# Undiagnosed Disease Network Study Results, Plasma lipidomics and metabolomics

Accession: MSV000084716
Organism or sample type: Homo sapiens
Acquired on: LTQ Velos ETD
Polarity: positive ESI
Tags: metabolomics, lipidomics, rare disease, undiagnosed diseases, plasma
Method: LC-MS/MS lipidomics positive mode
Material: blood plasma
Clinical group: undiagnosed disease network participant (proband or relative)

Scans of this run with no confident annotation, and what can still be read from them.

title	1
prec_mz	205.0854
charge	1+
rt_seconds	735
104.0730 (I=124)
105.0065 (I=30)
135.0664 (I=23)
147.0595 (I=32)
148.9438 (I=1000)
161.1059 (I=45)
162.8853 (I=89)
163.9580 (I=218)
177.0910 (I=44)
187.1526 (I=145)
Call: Best ion formula, uncertain: C12H13O3+. A better scan would help confirm this. Much of the strong signal is not assigned to this ion.

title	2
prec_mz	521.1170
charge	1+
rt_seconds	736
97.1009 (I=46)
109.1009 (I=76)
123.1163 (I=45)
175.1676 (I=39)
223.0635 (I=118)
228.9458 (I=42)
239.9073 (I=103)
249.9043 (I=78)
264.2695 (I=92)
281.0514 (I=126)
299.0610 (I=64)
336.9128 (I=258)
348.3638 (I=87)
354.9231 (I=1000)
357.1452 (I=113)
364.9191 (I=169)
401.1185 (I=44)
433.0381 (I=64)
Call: Reads as siloxane background ion. A better scan would help confirm this.

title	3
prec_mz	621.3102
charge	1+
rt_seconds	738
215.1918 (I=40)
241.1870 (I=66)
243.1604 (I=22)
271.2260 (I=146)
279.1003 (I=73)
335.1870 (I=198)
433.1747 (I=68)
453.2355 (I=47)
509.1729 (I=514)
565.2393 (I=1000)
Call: Ion formula C33H51O7P2+; adduct and structure open. A better scan would help confirm this. Much of the strong signal is not assigned to this ion.

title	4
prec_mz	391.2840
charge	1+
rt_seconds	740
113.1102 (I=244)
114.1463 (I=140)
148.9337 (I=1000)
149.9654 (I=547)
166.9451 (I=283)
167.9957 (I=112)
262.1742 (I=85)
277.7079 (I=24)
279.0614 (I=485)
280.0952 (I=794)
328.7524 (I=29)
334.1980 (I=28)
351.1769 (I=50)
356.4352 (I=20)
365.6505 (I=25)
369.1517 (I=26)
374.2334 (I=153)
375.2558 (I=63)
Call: Best ion formula, uncertain: C24H39O4+. A better scan would help confirm this. Much of the strong signal is not assigned to this ion.

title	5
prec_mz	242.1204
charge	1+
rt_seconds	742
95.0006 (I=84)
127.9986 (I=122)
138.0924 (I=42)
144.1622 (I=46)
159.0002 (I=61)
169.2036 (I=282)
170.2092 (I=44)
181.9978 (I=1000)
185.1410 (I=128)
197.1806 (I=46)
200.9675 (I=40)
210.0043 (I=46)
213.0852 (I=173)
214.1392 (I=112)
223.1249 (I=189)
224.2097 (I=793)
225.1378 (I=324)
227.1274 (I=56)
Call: Best ion formula, uncertain: C12H20NO2S+. A better scan would help confirm this. Much of the strong signal is not assigned to this ion.

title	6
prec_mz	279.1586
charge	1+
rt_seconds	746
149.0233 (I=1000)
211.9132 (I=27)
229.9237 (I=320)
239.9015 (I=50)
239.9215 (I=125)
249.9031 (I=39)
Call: Tentatively Dibutyl phthalate, CCCCOC(=O)c1ccccc1C(=O)OCCCC or a related isomer (C16H22O4, [M+H]+).
Ranked candidates for C16H22O4 [M+H]+: 0.35 Dibutyl phthalate, CCCCOC(=O)c1ccccc1C(=O)OCCCC | 0.65 none of these
Peak formulas, by exact mass: m/z 149.0233 C8H5O3+

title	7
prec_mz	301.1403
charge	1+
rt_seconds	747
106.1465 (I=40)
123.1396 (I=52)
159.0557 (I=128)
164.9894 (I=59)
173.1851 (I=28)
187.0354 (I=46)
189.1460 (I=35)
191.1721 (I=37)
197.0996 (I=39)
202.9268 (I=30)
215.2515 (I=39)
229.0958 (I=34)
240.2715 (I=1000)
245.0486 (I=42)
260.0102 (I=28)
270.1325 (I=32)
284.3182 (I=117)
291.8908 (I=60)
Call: Best ion formula, uncertain: C16H22NaO4+. A better scan would help confirm this. Much of the strong signal is not assigned to this ion.

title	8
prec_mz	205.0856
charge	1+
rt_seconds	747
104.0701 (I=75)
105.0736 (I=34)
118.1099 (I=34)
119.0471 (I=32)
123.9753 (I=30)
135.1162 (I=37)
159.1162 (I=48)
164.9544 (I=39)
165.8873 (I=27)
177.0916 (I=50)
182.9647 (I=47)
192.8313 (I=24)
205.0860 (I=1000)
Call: Best ion formula, uncertain: C12H13O3+. A better scan would help confirm this.

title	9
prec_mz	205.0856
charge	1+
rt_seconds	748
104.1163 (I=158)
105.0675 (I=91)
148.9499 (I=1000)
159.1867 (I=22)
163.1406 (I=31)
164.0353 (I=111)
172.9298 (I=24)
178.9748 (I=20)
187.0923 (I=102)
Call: Best ion formula, uncertain: C12H13O3+. A better scan would help confirm this. Much of the strong signal is not assigned to this ion.

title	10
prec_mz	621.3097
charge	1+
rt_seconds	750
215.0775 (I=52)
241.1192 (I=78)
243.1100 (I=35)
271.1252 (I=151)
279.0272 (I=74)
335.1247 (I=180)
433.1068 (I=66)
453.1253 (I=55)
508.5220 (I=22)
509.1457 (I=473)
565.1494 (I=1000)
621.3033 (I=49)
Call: Ion formula C33H51O7P2+; adduct and structure open. A better scan would help confirm this. Much of the strong signal is not assigned to this ion.

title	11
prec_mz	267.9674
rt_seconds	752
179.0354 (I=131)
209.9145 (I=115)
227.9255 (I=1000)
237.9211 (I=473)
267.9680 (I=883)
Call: Reads as inorganic or metal-containing ion.

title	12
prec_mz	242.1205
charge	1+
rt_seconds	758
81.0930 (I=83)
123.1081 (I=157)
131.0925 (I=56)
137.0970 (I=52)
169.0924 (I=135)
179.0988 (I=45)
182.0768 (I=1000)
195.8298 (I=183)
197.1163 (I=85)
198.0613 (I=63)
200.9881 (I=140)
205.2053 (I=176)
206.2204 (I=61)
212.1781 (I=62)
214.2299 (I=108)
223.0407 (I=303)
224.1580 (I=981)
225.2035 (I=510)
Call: Best ion formula, uncertain: C12H20NO2S+. A better scan would help confirm this. Much of the strong signal is not assigned to this ion.

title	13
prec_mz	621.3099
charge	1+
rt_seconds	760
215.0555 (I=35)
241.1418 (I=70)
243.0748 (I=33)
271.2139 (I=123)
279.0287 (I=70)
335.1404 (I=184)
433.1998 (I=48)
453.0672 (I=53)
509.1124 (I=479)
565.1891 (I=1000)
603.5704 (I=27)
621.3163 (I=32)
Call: Ion formula C33H51O7P2+; adduct and structure open. A better scan would help confirm this. Much of the strong signal is not assigned to this ion.

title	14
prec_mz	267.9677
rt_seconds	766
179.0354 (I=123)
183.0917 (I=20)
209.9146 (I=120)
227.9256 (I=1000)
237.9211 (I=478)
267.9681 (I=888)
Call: Reads as inorganic or metal-containing ion.

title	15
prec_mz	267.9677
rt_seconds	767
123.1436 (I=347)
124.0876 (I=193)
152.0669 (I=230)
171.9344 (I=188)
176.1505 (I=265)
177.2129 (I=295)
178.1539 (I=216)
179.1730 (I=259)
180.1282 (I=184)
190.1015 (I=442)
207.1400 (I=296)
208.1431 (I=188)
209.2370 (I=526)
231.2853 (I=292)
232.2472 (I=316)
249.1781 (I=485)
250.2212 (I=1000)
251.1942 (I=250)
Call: Reads as inorganic or metal-containing ion. A better scan would help confirm this.

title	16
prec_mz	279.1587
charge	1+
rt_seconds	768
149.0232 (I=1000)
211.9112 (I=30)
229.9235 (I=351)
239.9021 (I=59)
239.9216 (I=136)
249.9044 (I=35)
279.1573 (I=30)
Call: Tentatively Dibutyl phthalate, CCCCOC(=O)c1ccccc1C(=O)OCCCC or a related isomer (C16H22O4, [M+H]+).
Ranked candidates for C16H22O4 [M+H]+: 0.35 Dibutyl phthalate, CCCCOC(=O)c1ccccc1C(=O)OCCCC | 0.65 none of these
Peak formulas, by exact mass: m/z 279.1573 C16H23O4+ (precursor) | m/z 149.0232 C8H5O3+

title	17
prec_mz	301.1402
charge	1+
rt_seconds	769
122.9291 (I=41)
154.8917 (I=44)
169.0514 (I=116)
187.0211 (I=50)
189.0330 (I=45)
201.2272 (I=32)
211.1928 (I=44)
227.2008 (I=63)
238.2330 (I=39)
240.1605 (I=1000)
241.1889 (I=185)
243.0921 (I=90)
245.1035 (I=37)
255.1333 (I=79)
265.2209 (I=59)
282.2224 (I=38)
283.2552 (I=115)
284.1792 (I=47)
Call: Ion formula C16H22NaO4+; adduct and structure open. Another ion of the same compound would help confirm this. Much of the strong signal is not assigned to this ion.

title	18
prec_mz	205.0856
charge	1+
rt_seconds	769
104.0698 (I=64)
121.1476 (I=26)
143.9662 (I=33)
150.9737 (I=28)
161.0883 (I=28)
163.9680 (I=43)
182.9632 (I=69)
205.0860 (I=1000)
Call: Best ion formula, uncertain: C12H13O3+. A better scan would help confirm this.

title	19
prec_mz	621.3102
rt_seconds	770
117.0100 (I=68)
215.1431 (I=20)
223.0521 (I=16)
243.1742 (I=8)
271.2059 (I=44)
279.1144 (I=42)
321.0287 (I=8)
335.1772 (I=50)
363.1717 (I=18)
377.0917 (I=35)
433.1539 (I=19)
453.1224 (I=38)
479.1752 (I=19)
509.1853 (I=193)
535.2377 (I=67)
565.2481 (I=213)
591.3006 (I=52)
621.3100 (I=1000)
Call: Likely formula C33H50O7P2 ([M+H]+, ion C33H51O7P2+). A better scan would help confirm this.
Ranked candidates for C33H50O7P2 [M+H]+: 0.29 CC(C)(C)c1ccc(OP2OCC3(CO2)COP(=O)(Oc2ccc(C(C)(C)C)cc2C(C)(C)C)OC3)c(C(C)(C)C)c1 | 0.03 CC(C)(C)c1ccc(OP2(=O)OCC3(CO2)COP(=O)(c2ccc(C(C)(C)C)cc2C(C)(C)C)OC3)c(C(C)(C)C)c1 (in silico) | 0.68 none of these
Peak formulas, by exact mass: m/z 621.3100 C33H51O7P2+ (precursor) | m/z 591.3006 C32H49O6P2+ (loss of CH2O) | m/z 565.2481 C29H43O7P2+ (loss of C4H8) | m/z 535.2377 C28H41O6P2+ (loss of C5H10O) | m/z 509.1853 C25H35O7P2+ | m/z 479.1752 C24H33O6P2+ | m/z 453.1224 C21H27O7P2+ | m/z 433.1539 C19H31O7P2+ | m/z 377.0917 C15H23O7P2+ | m/z 363.1717 C20H28O4P+ | m/z 335.1772 C19H28O3P+ | m/z 279.1144 C15H20O3P+ | m/z 271.2059 C19H27O+ | m/z 223.0521 C11H12O3P+ | m/z 215.1431 C15H19O+

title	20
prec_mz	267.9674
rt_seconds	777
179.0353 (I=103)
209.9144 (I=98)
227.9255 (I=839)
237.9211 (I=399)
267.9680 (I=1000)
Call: Reads as inorganic or metal-containing ion.

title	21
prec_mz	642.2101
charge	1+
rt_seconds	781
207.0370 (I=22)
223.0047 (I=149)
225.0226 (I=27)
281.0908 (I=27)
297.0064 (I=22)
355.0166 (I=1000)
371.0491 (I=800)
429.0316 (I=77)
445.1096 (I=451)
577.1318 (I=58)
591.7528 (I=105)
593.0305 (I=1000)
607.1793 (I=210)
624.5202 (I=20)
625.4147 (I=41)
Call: Reads as siloxane background ion. A better scan would help confirm this.

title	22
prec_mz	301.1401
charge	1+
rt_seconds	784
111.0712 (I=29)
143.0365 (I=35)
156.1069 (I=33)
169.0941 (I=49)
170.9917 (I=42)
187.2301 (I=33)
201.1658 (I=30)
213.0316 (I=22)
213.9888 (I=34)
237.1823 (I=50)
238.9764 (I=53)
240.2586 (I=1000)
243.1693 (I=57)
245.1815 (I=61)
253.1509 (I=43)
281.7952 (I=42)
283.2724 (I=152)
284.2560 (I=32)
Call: Ion formula C16H22NaO4+; adduct and structure open. Another ion of the same compound would help confirm this. Much of the strong signal is not assigned to this ion.

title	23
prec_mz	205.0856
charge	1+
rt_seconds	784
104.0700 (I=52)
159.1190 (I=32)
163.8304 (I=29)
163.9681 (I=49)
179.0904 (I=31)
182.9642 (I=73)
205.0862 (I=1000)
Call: Best ion formula, uncertain: C12H13O3+. A better scan would help confirm this.

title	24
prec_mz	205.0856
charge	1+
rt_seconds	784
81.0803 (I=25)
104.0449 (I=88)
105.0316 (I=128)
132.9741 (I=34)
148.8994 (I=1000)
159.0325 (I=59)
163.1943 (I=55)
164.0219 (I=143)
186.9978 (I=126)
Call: Best ion formula, uncertain: C12H13O3+. A better scan would help confirm this. Much of the strong signal is not assigned to this ion.

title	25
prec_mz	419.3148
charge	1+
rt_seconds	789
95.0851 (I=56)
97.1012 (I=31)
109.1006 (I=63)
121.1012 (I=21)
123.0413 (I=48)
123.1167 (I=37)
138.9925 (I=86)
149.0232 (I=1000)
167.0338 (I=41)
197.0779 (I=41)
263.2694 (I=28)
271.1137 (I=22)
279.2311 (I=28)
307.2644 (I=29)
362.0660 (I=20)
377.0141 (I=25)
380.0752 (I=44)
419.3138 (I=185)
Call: Likely formula C26H42O4 ([M+H]+, ion C26H43O4+). Class: Benzene and substituted derivatives.
Ranked candidates for C26H42O4 [M+H]+: 0.09 Diisononyl phthalate, CC(C)CCCCCCOC(=O)c1ccccc1C(=O)OCCCCCCC(C)C | 0.06 Octyl decyl phthalate, CCCCCCCCCCOC(=O)c1ccccc1C(=O)OCCCCCCCC | 0.05 Dinonyl phthalate, CCCCCCCCCOC(=O)c1ccccc1C(=O)OCCCCCCCCC | 0.03 1-O-heptyl 2-O-(9-methyldecyl) benzene-1,2-dicarboxylate, CCCCCCCOC(=O)c1ccccc1C(=O)OCCCCCCCCC(C)C | 0.77 none of these
Peak formulas, by exact mass: m/z 419.3138 C26H43O4+ (precursor) | m/z 167.0338 C8H7O4+ | m/z 149.0232 C8H5O3+ | m/z 109.1006 C8H13+ | m/z 95.0851 C7H11+
